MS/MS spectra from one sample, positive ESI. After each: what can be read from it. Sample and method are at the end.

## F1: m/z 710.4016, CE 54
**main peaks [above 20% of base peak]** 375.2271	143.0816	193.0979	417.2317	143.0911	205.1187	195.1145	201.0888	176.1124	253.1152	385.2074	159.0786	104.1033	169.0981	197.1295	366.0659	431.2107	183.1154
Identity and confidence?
Low-mass fragments fit 143.0911 C5H11N4O+. Eluted at 9.5 min.

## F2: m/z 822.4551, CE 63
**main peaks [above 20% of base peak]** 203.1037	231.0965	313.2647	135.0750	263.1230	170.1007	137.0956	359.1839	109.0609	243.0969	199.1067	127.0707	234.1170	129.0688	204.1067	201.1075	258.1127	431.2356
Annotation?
Low-mass fragments fit 137.0956 C9H13O+, 129.0688 C10H9+. Eluted at 9.5 min.

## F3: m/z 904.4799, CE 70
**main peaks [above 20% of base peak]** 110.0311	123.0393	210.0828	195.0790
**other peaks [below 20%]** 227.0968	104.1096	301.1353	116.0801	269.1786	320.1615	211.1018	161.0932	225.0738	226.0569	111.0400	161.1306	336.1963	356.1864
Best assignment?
Low-mass fragments fit 161.1306 C12H17+, 116.0801 C4H10N3O+. Eluted at 9.5 min.

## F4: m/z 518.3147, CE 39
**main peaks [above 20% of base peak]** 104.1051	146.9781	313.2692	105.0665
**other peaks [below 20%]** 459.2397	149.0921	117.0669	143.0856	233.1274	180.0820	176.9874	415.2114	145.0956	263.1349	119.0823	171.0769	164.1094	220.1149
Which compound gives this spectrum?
The ion is C24H50NNaO7P+. This scan alone may not settle the call. Eluted at 9.6 min.

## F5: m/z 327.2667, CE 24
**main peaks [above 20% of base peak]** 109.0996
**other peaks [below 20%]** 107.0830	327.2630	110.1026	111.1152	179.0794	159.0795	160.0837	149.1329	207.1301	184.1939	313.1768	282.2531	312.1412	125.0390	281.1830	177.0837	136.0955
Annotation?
Candidate ion formulas, none certain: C23H35O+ (score 0.45, explains 29%). Low-mass fragments fit 111.1152 C8H15+, 109.0996 C8H13+. Eluted at 9.6 min.

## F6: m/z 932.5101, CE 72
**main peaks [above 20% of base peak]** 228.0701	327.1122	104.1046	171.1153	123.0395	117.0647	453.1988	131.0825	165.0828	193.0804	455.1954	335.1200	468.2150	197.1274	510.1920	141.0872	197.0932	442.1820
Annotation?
Low-mass fragments fit 171.1153 C13H15+, 117.0647 C4H9N2O2+. Eluted at 9.6 min.

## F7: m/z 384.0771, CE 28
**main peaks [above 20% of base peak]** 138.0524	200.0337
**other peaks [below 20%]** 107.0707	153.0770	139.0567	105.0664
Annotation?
Ion formula probably C14H18N5O4S2+. This spectrum alone may not be enough to confirm it. Eluted at 9.6 min.
Peaks:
- 138.0524 C5H6N4O+•
- 200.0337 C11H6NO3+

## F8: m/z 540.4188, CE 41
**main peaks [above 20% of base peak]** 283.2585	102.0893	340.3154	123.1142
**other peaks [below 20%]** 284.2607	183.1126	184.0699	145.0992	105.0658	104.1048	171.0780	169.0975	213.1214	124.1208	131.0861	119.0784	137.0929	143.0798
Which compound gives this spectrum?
Ion formula probably C31H58NO6+. This scan alone may not settle the call. Much of the strong signal is not assigned to this ion. Eluted at 9.6 min.

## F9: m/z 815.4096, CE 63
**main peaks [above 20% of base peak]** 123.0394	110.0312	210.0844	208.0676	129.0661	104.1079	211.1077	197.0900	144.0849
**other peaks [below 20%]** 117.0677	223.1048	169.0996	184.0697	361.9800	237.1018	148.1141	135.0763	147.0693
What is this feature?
Low-mass fragments fit 169.0996 C13H13+. Eluted at 9.6 min.

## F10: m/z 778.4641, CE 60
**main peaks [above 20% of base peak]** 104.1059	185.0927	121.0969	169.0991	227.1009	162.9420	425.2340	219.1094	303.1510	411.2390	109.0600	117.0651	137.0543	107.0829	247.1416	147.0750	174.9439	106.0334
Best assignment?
Low-mass fragments fit 169.0991 C13H13+, 147.0750 C5H11N2O3+, 104.1059 C5H14NO+. Commonly read as 104.1059 (choline), though other structures fit. Eluted at 9.6 min.

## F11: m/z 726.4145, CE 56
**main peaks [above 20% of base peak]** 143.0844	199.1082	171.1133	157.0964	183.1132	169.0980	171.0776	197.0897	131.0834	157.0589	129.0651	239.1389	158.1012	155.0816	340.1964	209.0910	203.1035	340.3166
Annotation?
Low-mass fragments fit 157.0589 C6H9N2O3+, 143.0844 C11H11+. Eluted at 9.7 min.

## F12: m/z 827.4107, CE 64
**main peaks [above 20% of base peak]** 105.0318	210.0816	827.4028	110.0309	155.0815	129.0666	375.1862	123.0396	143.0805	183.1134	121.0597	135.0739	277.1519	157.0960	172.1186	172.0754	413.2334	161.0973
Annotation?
Low-mass fragments fit 157.0960 C7H13N2O2+. Eluted at 9.7 min.

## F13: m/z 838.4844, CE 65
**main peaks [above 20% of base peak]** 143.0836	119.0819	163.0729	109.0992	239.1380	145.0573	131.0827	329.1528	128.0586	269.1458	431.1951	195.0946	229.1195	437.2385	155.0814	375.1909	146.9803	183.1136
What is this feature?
Low-mass fragments fit 143.0836 C11H11+. Eluted at 9.7 min.

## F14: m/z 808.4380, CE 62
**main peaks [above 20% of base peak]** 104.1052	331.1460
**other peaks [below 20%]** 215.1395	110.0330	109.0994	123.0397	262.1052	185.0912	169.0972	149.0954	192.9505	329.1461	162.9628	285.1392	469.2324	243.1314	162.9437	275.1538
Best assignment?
Low-mass fragments fit 149.0954 C10H13O+, 110.0330 C4H4N3O+, 109.0994 C8H13+, 104.1052 C5H14NO+. Commonly read as 104.1052 (choline), though other structures fit. Eluted at 9.7 min.

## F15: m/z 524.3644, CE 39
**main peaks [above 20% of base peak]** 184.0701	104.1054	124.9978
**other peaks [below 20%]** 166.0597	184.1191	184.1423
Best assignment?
The ion is C26H55NO7P+. This scan alone may not settle the call. Eluted at 9.7 min.

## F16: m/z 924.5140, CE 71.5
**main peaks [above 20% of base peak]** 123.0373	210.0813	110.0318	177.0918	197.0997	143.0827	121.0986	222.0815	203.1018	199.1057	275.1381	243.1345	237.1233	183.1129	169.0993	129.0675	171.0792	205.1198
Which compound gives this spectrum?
Low-mass fragments fit 169.0993 C13H13+. Eluted at 9.7 min.

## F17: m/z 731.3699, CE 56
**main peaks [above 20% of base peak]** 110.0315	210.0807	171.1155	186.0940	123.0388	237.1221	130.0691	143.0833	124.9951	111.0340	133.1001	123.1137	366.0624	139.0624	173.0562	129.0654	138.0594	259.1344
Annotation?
Low-mass fragments fit 171.1155 C13H15+, 133.1001 C10H13+. Eluted at 9.8 min.

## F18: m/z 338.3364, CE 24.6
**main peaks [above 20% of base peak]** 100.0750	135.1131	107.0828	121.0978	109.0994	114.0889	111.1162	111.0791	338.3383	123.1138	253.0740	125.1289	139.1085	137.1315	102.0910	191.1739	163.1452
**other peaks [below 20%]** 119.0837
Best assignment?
Low-mass fragments fit 137.1315 C10H17+, 119.0837 C9H11+, 111.1162 C8H15+, 109.0994 C8H13+, 102.0910 C5H12NO+, 100.0750 C5H10NO+. Eluted at 9.8 min.

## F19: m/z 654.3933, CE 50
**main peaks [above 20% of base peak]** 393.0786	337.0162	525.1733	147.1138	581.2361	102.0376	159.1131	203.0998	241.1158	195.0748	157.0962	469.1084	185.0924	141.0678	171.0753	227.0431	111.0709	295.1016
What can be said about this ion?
Low-mass fragments fit 141.0678 C11H9+. Eluted at 9.8 min.

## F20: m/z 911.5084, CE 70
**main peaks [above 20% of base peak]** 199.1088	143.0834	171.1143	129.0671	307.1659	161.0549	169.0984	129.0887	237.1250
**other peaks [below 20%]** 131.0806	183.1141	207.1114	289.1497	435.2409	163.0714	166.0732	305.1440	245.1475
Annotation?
No confident match or formula. Eluted at 9.9 min.

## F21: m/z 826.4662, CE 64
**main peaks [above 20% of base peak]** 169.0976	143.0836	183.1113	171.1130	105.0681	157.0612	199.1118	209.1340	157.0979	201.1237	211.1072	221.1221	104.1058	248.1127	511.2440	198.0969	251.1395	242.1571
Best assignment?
Low-mass fragments fit 143.0836 C11H11+, 105.0681 C8H9+, 104.1058 C5H14NO+. Commonly read as 104.1058 (choline), though other structures fit. Eluted at 9.9 min.

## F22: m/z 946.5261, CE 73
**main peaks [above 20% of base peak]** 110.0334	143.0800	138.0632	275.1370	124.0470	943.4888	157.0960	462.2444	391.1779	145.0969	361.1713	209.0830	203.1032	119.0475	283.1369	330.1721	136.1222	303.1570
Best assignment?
Low-mass fragments fit 143.0800 C6H11N2O2+, 110.0334 C4H4N3O+. Eluted at 9.9 min.

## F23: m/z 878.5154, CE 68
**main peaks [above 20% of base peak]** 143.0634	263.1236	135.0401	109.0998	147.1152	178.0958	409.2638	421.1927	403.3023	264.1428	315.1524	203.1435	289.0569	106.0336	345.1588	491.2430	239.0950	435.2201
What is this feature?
Low-mass fragments fit 147.1152 C11H15+, 109.0998 C8H13+. Eluted at 9.9 min.

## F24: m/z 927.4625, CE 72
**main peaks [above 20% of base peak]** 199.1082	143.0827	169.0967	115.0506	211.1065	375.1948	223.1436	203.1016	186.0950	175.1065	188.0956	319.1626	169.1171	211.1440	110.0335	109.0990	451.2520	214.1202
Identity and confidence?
Low-mass fragments fit 110.0335 C4H4N3O+. Eluted at 10.0 min.

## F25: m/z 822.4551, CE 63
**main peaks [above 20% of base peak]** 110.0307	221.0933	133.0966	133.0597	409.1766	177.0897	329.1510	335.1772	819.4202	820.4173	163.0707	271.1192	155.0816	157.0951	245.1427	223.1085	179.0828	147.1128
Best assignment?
Unassigned. Eluted at 10.0 min.

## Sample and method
Species: Homo sapiens
Mass spectrometer: Agilent 6550 QTOF
Clinical group: unexplained infertility
Method: RPLC positive mode
Material: follicular fluid
Sample: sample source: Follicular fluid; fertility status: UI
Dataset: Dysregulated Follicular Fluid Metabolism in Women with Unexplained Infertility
